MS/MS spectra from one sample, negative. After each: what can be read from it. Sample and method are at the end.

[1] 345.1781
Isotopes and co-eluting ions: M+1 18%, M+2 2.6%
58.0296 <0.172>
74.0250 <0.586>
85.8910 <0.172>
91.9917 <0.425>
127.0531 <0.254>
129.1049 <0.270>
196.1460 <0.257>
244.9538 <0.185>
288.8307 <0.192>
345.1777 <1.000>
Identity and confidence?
Tentative composition C14H25N4O6-. RT 670 s. Collision energy 53.

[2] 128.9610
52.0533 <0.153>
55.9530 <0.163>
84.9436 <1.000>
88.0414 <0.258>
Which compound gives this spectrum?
Reads as inorganic or metal-containing ion. Confidence 0.65. RT 682 s. Collision energy 53.

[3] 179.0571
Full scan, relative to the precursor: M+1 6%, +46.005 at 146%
59.0138 <1.000> "C2H3O2-"
71.0140 <0.613> "C3H3O2-"
78.9595 <0.379>
84.9914 <0.670>
91.9898 <0.311>
Annotation?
Tentative composition C7H7N4O2-. Confidence 0.52. RT 734 s. Collision energy 53.
Structure candidates for C7H8N4O2 [M-H]-, most likely first: Theophylline, Cn1c(=O)c2[nH]cnc2n(C)c1=O (0.10) | other (0.90)

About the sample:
Acquired on: Thermo Q Exactive Orbitrap
Run type: pooled QC
This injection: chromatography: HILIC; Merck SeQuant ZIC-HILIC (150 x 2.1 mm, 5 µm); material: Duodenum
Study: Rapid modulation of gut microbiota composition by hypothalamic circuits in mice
